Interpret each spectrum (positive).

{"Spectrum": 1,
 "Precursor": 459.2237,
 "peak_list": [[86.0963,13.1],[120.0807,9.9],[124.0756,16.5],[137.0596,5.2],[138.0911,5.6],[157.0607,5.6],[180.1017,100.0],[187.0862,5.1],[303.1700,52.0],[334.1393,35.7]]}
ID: By mass alone: 157.0607 C6H9N2O3+, 138.0911 C8H12NO+, 124.0756 C7H10NO+, 120.0807 C8H10N+, 86.0963 C5H12N+. Candidate ion formulas, none certain: C23H31N4O6+ (100% of fragment height). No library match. Retention time: 289 s.

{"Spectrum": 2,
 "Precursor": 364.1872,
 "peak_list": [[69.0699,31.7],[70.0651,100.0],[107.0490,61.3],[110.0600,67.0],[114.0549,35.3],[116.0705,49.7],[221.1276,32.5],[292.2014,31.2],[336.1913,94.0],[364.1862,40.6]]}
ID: Ion formula probably C18H26N3O5+. The call may need more than this one scan. Retention time: 289 s.
Fragment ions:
m/z 364.1862 C18H26N3O5+ (precursor)
m/z 336.1913 C17H26N3O4+ (loss of CO)
m/z 292.2014 C16H26N3O2+ (loss of C2O3)
m/z 221.1276 C12H17N2O2+ (loss of C6H9NO3)
m/z 116.0705 C5H10NO2+
m/z 114.0549 C5H8NO2+
m/z 110.0600 C6H8NO+
m/z 107.0490 C7H7O+
m/z 70.0651 C4H8N+
m/z 69.0699 C5H9+

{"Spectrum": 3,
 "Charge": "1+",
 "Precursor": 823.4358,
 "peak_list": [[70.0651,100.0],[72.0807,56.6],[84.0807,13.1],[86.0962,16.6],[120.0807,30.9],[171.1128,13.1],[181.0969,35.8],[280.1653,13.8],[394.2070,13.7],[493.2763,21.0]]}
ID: C41H59N8O10+; most likely C41H58N8O10 as [M+H]+. No structure assigned. Retention time: 290 s.
Fragment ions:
m/z 280.1653 C14H22N3O3+
m/z 181.0969 C9H13N2O2+
m/z 171.1128 C8H15N2O2+
m/z 120.0807 C8H10N+
m/z 86.0962 C5H12N+
m/z 84.0807 C5H10N+
m/z 72.0807 C4H10N+
m/z 70.0651 C4H8N+

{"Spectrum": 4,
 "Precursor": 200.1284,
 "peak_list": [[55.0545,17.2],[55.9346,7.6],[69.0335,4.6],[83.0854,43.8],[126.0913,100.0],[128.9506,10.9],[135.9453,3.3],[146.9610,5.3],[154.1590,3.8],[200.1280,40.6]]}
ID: C10H18NO3+; most likely C10H17NO3 as [M+H]+. No structure assigned. Retention time: 290 s.
Fragment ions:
m/z 200.1280 C10H18NO3+ (precursor)
m/z 126.0913 C7H12NO+ (loss of C3H6O2)
m/z 83.0854 C6H11+ (loss of C4H7NO3)
m/z 69.0335 C4H5O+ (loss of C6H13NO2)
m/z 55.0545 C4H7+ (loss of C6H11NO3)

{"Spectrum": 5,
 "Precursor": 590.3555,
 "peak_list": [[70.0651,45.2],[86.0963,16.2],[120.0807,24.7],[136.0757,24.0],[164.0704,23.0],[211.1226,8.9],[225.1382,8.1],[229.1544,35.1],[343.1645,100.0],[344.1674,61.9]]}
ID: C30H48N5O7+; most likely C30H47N5O7 as [M+H]+. No structure assigned. Class: Polypeptides. Retention time: 291 s.
Fragment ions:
m/z 344.1674 C14H24N4O6+•
m/z 343.1645 C19H23N2O4+
m/z 229.1544 C11H21N2O3+
m/z 225.1382 C15H17N2+
m/z 211.1226 C14H15N2+
m/z 164.0704 C9H10NO2+
m/z 136.0757 C8H10NO+
m/z 120.0807 C8H10N+
m/z 86.0963 C5H12N+
m/z 70.0651 C4H8N+

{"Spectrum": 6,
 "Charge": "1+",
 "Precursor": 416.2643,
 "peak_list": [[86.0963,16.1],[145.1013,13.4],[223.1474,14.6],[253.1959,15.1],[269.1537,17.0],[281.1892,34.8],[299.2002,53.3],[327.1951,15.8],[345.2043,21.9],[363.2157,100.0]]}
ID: C21H38NO7+; most likely C21H34O7 as [M+NH4]+. No structure assigned. Retention time: 293 s.
Fragment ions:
m/z 363.2157 C21H31O5+ (loss of 2 H2O + NH3)
m/z 345.2043 C21H29O4+ (loss of H9NO3)
m/z 327.1951 C21H27O3+ (loss of H11NO4)
m/z 299.2002 C20H27O2+ (loss of CH11NO5)
m/z 281.1892 C20H25O+ (loss of CH13NO6)
m/z 269.1537 C18H21O2+ (loss of C3H17NO5)
m/z 253.1959 C19H25+ (loss of C2H13NO7)
m/z 223.1474 C17H19+ (loss of C4H19NO7)
m/z 145.1013 C11H13+

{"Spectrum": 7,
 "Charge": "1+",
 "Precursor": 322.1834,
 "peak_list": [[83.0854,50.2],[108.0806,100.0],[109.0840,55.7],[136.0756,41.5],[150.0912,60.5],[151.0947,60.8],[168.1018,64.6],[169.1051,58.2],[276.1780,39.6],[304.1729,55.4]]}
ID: Ion formula probably C17H25N2O4+. What was isolated is the M+1 isotope of that ion. Retention time: 294 s.

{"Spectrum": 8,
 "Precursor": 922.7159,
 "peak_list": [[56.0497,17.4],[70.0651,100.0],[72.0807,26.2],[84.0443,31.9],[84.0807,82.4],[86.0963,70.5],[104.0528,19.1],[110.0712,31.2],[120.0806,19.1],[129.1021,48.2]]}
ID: By mass alone: 129.1021 C6H13N2O+, 120.0806 C8H10N+, 110.0712 C5H8N3+, 86.0963 C5H12N+, 84.0807 C5H10N+, 84.0443 C4H6NO+, 72.0807 C4H10N+, 70.0651 C4H8N+, 56.0497 C3H6N+. Commonly read as 120.0806 (phenylalanine immonium), 110.0712 (histidine immonium), 86.0963 (leucine or isoleucine immonium), though other structures fit. No formula scored well. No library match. Retention time: 294 s.

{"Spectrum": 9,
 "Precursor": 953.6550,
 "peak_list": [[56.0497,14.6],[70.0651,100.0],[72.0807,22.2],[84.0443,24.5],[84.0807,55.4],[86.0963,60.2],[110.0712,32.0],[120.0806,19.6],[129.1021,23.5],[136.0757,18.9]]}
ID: By mass alone: 136.0757 C8H10NO+, 129.1021 C6H13N2O+, 120.0806 C8H10N+, 110.0712 C5H8N3+, 86.0963 C5H12N+, 84.0807 C5H10N+, 84.0443 C4H6NO+, 72.0807 C4H10N+, 70.0651 C4H8N+, 56.0497 C3H6N+. Commonly read as 136.0757 (tyrosine immonium), 120.0806 (phenylalanine immonium), 110.0712 (histidine immonium), though other structures fit. No formula scored well. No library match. Retention time: 294 s.

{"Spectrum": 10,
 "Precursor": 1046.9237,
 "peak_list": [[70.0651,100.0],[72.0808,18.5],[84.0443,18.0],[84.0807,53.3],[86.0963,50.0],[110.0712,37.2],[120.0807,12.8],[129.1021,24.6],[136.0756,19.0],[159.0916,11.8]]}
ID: By mass alone: 159.0916 C10H11N2+, 136.0756 C8H10NO+, 129.1021 C6H13N2O+, 120.0807 C8H10N+, 110.0712 C5H8N3+, 86.0963 C5H12N+, 84.0807 C5H10N+, 84.0443 C4H6NO+, 72.0808 C4H10N+, 70.0651 C4H8N+. Commonly read as 136.0756 (tyrosine immonium), 110.0712 (histidine immonium), 86.0963 (leucine or isoleucine immonium), though other structures fit. No formula scored well. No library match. Retention time: 295 s.

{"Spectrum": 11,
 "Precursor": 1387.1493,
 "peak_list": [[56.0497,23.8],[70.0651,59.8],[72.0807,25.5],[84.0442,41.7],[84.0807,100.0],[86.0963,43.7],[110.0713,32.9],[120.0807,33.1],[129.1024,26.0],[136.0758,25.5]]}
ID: By mass alone: 136.0758 C8H10NO+, 129.1024 C6H13N2O+, 120.0807 C8H10N+, 110.0713 C5H8N3+, 86.0963 C5H12N+, 84.0807 C5H10N+, 84.0442 C4H6NO+, 72.0807 C4H10N+, 70.0651 C4H8N+, 56.0497 C3H6N+. Commonly read as 136.0758 (tyrosine immonium), 120.0807 (phenylalanine immonium), 110.0713 (histidine immonium), though other structures fit. No formula scored well. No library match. Retention time: 295 s.

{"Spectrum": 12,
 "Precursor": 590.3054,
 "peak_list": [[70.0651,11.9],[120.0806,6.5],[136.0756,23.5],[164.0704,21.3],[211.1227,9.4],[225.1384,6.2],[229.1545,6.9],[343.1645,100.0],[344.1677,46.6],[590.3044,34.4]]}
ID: [M+H]+ of C33H40N4O6; best candidate, uncertain: C=CC1=C(C)C(CC2=NC(=Cc3[nH]c(CC4NC(=O)C(C)=C4CC)c(C)c3CCC(=O)O)C(CCC(=O)O)=C2C)NC1=O. Class: Tetrapyrroles and derivatives. What was isolated is the M+1 isotope of that ion. Retention time: 295 s.

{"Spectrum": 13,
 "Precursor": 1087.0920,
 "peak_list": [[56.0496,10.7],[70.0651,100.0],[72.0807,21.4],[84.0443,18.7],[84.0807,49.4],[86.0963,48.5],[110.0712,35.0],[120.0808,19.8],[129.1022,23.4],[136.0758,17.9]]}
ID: By mass alone: 136.0758 C8H10NO+, 129.1022 C6H13N2O+, 120.0808 C8H10N+, 110.0712 C5H8N3+, 86.0963 C5H12N+, 84.0807 C5H10N+, 84.0443 C4H6NO+, 72.0807 C4H10N+, 70.0651 C4H8N+, 56.0496 C3H6N+. Commonly read as 136.0758 (tyrosine immonium), 120.0808 (phenylalanine immonium), 110.0712 (histidine immonium), though other structures fit. No formula scored well. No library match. Retention time: 296 s.

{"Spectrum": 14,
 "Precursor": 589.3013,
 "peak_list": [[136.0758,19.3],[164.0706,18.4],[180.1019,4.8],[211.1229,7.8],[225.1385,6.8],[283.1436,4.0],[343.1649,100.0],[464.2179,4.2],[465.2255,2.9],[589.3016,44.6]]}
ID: [M+H]+ of C33H40N4O6; best candidate, uncertain: C=CC1=C(C)C(CC2=NC(=Cc3[nH]c(CC4NC(=O)C(C)=C4CC)c(C)c3CCC(=O)O)C(CCC(=O)O)=C2C)NC1=O. Class: Tetrapyrroles and derivatives. Retention time: 296 s.
Possible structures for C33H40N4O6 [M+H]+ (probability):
C=CC1=C(C)C(CC2=NC(=Cc3[nH]c(CC4NC(=O)C(C)=C4CC)c(C)c3CCC(=O)O)C(CCC(=O)O)=C2C)NC1=O (0.64)
other (0.36)
Fragment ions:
m/z 589.3016 C33H41N4O6+ (precursor)
m/z 464.2179 C26H30N3O5+ (loss of C7H11NO)
m/z 343.1649 C19H23N2O4+
m/z 225.1385 C15H17N2+
m/z 211.1229 C14H15N2+
m/z 180.1019 C10H14NO2+
m/z 164.0706 C9H10NO2+
m/z 136.0758 C8H10NO+

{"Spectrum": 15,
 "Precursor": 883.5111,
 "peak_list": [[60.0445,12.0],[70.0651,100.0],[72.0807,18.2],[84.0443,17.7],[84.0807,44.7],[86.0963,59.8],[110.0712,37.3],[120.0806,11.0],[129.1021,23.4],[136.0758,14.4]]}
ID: By mass alone: 136.0758 C8H10NO+, 129.1021 C6H13N2O+, 120.0806 C8H10N+, 110.0712 C5H8N3+, 86.0963 C5H12N+, 84.0807 C5H10N+, 84.0443 C4H6NO+, 72.0807 C4H10N+, 70.0651 C4H8N+, 60.0445 C2H6NO+. Commonly read as 110.0712 (histidine immonium), 86.0963 (leucine or isoleucine immonium), 84.0807 (lysine or pipecolate immonium), though other structures fit. No formula scored well. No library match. Retention time: 297 s.

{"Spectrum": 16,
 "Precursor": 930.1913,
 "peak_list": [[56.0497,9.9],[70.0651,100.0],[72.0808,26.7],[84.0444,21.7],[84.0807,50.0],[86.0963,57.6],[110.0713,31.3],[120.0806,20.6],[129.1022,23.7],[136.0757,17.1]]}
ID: By mass alone: 136.0757 C8H10NO+, 129.1022 C6H13N2O+, 120.0806 C8H10N+, 110.0713 C5H8N3+, 86.0963 C5H12N+, 84.0807 C5H10N+, 84.0444 C4H6NO+, 72.0808 C4H10N+, 70.0651 C4H8N+, 56.0497 C3H6N+. Commonly read as 136.0757 (tyrosine immonium), 120.0806 (phenylalanine immonium), 110.0713 (histidine immonium), though other structures fit. No formula scored well. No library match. Retention time: 297 s.

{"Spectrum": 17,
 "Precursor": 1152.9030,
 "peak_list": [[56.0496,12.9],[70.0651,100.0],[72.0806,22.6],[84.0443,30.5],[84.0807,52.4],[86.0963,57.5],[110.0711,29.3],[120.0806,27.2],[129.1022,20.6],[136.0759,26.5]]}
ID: By mass alone: 136.0759 C8H10NO+, 129.1022 C6H13N2O+, 120.0806 C8H10N+, 110.0711 C5H8N3+, 86.0963 C5H12N+, 84.0807 C5H10N+, 84.0443 C4H6NO+, 72.0806 C4H10N+, 70.0651 C4H8N+, 56.0496 C3H6N+. Commonly read as 136.0759 (tyrosine immonium), 120.0806 (phenylalanine immonium), 110.0711 (histidine immonium), though other structures fit. No formula scored well. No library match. Retention time: 297 s.

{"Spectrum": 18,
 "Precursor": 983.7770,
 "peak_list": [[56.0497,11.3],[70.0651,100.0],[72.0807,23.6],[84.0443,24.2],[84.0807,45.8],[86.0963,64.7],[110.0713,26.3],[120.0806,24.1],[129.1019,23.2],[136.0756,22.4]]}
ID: By mass alone: 136.0756 C8H10NO+, 129.1019 C6H13N2O+, 120.0806 C8H10N+, 110.0713 C5H8N3+, 86.0963 C5H12N+, 84.0807 C5H10N+, 84.0443 C4H6NO+, 72.0807 C4H10N+, 70.0651 C4H8N+, 56.0497 C3H6N+. Commonly read as 136.0756 (tyrosine immonium), 120.0806 (phenylalanine immonium), 110.0713 (histidine immonium), though other structures fit. No formula scored well. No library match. Retention time: 297 s.

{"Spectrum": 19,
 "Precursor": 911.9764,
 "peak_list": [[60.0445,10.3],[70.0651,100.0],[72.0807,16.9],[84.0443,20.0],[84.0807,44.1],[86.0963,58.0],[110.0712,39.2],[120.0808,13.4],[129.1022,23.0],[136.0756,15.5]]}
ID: By mass alone: 136.0756 C8H10NO+, 129.1022 C6H13N2O+, 120.0808 C8H10N+, 110.0712 C5H8N3+, 86.0963 C5H12N+, 84.0807 C5H10N+, 84.0443 C4H6NO+, 72.0807 C4H10N+, 70.0651 C4H8N+, 60.0445 C2H6NO+. Commonly read as 136.0756 (tyrosine immonium), 110.0712 (histidine immonium), 86.0963 (leucine or isoleucine immonium), though other structures fit. No formula scored well. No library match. Retention time: 297 s.

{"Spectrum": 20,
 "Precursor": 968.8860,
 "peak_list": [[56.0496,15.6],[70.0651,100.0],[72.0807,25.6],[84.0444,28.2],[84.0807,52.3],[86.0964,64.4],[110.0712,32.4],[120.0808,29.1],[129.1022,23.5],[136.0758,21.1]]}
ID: By mass alone: 136.0758 C8H10NO+, 129.1022 C6H13N2O+, 120.0808 C8H10N+, 110.0712 C5H8N3+, 86.0964 C5H12N+, 84.0807 C5H10N+, 84.0444 C4H6NO+, 72.0807 C4H10N+, 70.0651 C4H8N+, 56.0496 C3H6N+. Commonly read as 136.0758 (tyrosine immonium), 120.0808 (phenylalanine immonium), 110.0712 (histidine immonium), though other structures fit. No formula scored well. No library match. Retention time: 297 s.

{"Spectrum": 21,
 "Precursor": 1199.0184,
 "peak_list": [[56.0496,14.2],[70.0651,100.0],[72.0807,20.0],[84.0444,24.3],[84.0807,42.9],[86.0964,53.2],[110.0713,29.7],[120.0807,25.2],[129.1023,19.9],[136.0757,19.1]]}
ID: By mass alone: 136.0757 C8H10NO+, 129.1023 C6H13N2O+, 120.0807 C8H10N+, 110.0713 C5H8N3+, 86.0964 C5H12N+, 84.0807 C5H10N+, 84.0444 C4H6NO+, 72.0807 C4H10N+, 70.0651 C4H8N+, 56.0496 C3H6N+. Commonly read as 136.0757 (tyrosine immonium), 120.0807 (phenylalanine immonium), 110.0713 (histidine immonium), though other structures fit. No formula scored well. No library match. Retention time: 298 s.

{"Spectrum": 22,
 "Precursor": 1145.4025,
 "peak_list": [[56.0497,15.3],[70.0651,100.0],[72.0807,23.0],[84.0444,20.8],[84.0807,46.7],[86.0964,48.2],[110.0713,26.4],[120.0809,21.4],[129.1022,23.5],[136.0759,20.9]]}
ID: By mass alone: 136.0759 C8H10NO+, 129.1022 C6H13N2O+, 120.0809 C8H10N+, 110.0713 C5H8N3+, 86.0964 C5H12N+, 84.0807 C5H10N+, 84.0444 C4H6NO+, 72.0807 C4H10N+, 70.0651 C4H8N+, 56.0497 C3H6N+. Commonly read as 136.0759 (tyrosine immonium), 120.0809 (phenylalanine immonium), 110.0713 (histidine immonium), though other structures fit. No formula scored well. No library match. Retention time: 298 s.

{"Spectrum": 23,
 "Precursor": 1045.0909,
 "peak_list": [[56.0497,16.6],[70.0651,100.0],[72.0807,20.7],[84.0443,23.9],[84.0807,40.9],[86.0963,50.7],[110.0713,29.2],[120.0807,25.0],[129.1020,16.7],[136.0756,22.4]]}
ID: By mass alone: 136.0756 C8H10NO+, 129.1020 C6H13N2O+, 120.0807 C8H10N+, 110.0713 C5H8N3+, 86.0963 C5H12N+, 84.0807 C5H10N+, 84.0443 C4H6NO+, 72.0807 C4H10N+, 70.0651 C4H8N+, 56.0497 C3H6N+. Commonly read as 136.0756 (tyrosine immonium), 120.0807 (phenylalanine immonium), 110.0713 (histidine immonium), though other structures fit. No formula scored well. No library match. Retention time: 298 s.

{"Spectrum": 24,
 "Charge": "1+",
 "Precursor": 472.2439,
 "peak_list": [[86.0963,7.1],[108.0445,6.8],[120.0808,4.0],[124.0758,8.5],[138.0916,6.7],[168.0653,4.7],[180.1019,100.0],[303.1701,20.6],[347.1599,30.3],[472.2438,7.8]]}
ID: Ion formula probably C25H34N3O6+. A better scan would help confirm this. Retention time: 299 s.
Fragment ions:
m/z 472.2438 C25H34N3O6+ (precursor)
m/z 347.1599 C18H23N2O5+ (loss of C7H11NO)
m/z 303.1701 C17H23N2O3+ (loss of C8H11NO3)
m/z 180.1019 C10H14NO2+
m/z 168.0653 C8H10NO3+
m/z 138.0916 C8H12NO+
m/z 124.0758 C7H10NO+
m/z 120.0808 C8H10N+
m/z 108.0445 C6H6NO+
m/z 86.0963 C5H12N+

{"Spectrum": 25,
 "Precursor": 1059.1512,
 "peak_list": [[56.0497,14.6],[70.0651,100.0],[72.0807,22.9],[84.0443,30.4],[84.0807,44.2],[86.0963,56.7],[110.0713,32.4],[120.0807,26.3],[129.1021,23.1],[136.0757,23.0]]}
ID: By mass alone: 136.0757 C8H10NO+, 129.1021 C6H13N2O+, 120.0807 C8H10N+, 110.0713 C5H8N3+, 86.0963 C5H12N+, 84.0807 C5H10N+, 84.0443 C4H6NO+, 72.0807 C4H10N+, 70.0651 C4H8N+, 56.0497 C3H6N+. Commonly read as 136.0757 (tyrosine immonium), 120.0807 (phenylalanine immonium), 110.0713 (histidine immonium), though other structures fit. No formula scored well. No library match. Retention time: 299 s.

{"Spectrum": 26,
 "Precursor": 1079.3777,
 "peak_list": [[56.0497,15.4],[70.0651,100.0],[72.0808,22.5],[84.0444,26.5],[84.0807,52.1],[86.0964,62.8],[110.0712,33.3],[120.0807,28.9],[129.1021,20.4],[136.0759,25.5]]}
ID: By mass alone: 136.0759 C8H10NO+, 129.1021 C6H13N2O+, 120.0807 C8H10N+, 110.0712 C5H8N3+, 86.0964 C5H12N+, 84.0807 C5H10N+, 84.0444 C4H6NO+, 72.0808 C4H10N+, 70.0651 C4H8N+, 56.0497 C3H6N+. Commonly read as 136.0759 (tyrosine immonium), 120.0807 (phenylalanine immonium), 110.0712 (histidine immonium), though other structures fit. No formula scored well. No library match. Retention time: 300 s.

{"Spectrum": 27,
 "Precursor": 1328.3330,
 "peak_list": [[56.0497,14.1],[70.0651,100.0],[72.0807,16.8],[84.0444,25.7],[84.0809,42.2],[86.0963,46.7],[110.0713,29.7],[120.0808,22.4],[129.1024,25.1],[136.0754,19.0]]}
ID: By mass alone: 136.0754 C8H10NO+, 129.1024 C6H13N2O+, 120.0808 C8H10N+, 110.0713 C5H8N3+, 86.0963 C5H12N+, 84.0809 C5H10N+, 84.0444 C4H6NO+, 72.0807 C4H10N+, 70.0651 C4H8N+, 56.0497 C3H6N+. Commonly read as 136.0754 (tyrosine immonium), 120.0808 (phenylalanine immonium), 110.0713 (histidine immonium), though other structures fit. No formula scored well. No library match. Retention time: 300 s.

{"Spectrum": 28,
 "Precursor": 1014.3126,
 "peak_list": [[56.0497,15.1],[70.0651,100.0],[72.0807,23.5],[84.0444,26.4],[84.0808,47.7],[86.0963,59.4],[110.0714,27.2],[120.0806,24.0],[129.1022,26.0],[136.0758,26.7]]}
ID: By mass alone: 136.0758 C8H10NO+, 129.1022 C6H13N2O+, 120.0806 C8H10N+, 110.0714 C5H8N3+, 86.0963 C5H12N+, 84.0808 C5H10N+, 84.0444 C4H6NO+, 72.0807 C4H10N+, 70.0651 C4H8N+, 56.0497 C3H6N+. Commonly read as 136.0758 (tyrosine immonium), 120.0806 (phenylalanine immonium), 110.0714 (histidine immonium), though other structures fit. No formula scored well. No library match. Retention time: 301 s.

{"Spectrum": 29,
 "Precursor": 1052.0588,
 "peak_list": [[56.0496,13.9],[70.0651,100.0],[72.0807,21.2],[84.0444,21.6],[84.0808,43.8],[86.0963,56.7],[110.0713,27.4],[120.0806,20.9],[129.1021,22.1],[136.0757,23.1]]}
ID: By mass alone: 136.0757 C8H10NO+, 129.1021 C6H13N2O+, 120.0806 C8H10N+, 110.0713 C5H8N3+, 86.0963 C5H12N+, 84.0808 C5H10N+, 84.0444 C4H6NO+, 72.0807 C4H10N+, 70.0651 C4H8N+, 56.0496 C3H6N+. Commonly read as 136.0757 (tyrosine immonium), 120.0806 (phenylalanine immonium), 110.0713 (histidine immonium), though other structures fit. No formula scored well. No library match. Retention time: 301 s.

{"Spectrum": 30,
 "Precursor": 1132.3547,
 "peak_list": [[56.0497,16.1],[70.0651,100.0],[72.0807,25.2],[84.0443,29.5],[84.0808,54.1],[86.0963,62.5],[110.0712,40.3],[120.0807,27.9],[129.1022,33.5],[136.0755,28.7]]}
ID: By mass alone: 136.0755 C8H10NO+, 129.1022 C6H13N2O+, 120.0807 C8H10N+, 110.0712 C5H8N3+, 86.0963 C5H12N+, 84.0808 C5H10N+, 84.0443 C4H6NO+, 72.0807 C4H10N+, 70.0651 C4H8N+, 56.0497 C3H6N+. Commonly read as 136.0755 (tyrosine immonium), 120.0807 (phenylalanine immonium), 110.0712 (histidine immonium), though other structures fit. No formula scored well. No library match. Retention time: 301 s.

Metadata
Species: Mus musculus
Acquired on: Q Exactive
Project: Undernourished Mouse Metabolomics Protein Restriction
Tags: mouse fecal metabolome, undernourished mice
